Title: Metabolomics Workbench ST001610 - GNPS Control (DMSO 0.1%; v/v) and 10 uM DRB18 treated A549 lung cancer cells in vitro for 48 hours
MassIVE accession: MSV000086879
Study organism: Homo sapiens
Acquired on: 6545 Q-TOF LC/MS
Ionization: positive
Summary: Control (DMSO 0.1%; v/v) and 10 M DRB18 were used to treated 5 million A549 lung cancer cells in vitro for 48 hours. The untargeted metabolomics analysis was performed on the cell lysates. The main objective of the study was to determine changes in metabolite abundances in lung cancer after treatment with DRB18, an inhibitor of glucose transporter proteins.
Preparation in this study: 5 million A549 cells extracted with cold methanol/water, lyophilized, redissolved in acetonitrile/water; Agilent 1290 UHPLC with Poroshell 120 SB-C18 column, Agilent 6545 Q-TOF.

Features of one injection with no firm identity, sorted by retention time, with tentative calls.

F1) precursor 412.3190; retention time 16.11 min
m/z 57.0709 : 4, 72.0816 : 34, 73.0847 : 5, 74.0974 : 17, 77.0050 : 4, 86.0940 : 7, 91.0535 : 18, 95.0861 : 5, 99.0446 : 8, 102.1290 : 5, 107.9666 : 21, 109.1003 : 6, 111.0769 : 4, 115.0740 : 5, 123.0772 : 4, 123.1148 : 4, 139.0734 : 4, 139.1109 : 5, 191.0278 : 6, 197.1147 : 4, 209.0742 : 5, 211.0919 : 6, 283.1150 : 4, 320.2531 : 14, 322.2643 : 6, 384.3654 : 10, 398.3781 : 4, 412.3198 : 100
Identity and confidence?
By mass alone: 109.1003 C8H13+, 99.0446 C5H7O2+, 95.0861 C7H11+, 91.0535 C7H7+, 72.0816 C4H10N+.

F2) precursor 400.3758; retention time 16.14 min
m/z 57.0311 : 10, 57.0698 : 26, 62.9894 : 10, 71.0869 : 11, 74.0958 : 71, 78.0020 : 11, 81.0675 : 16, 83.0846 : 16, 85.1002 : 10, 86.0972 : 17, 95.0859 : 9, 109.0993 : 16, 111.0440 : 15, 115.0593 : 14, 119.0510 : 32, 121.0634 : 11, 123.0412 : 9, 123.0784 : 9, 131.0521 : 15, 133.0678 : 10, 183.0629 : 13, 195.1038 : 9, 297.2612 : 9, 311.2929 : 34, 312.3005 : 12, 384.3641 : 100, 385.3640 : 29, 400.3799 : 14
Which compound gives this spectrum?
By mass alone: 86.0972 C5H12N+, 85.1002 C6H13+, 83.0846 C6H11+, 74.0958 C4H12N+, 57.0698 C4H9+.

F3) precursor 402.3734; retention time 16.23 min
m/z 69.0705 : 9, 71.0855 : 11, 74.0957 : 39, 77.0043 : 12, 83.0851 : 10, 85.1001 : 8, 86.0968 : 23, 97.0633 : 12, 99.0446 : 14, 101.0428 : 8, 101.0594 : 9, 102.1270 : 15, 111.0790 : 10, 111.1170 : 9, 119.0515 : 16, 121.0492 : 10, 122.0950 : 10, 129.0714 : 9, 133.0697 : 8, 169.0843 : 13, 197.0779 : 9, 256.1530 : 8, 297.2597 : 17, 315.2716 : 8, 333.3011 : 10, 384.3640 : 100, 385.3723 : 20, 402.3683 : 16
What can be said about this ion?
Main product ions: 384.3640 C27H46N+, 74.0957 C4H12N+. Best ion formula, uncertain: C27H48NO+.
Structure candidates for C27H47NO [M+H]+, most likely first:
- CC(C)CCCC(C)C1CCC2C3CCC4CC(=NO)CCC4(C)C3CCC12C (0.20)
- CC(C)CCCC(C)C1CCC2C3CCC4N(C)C(=O)CCC4(C)C3CCC12C (0.04)
- other (0.76)
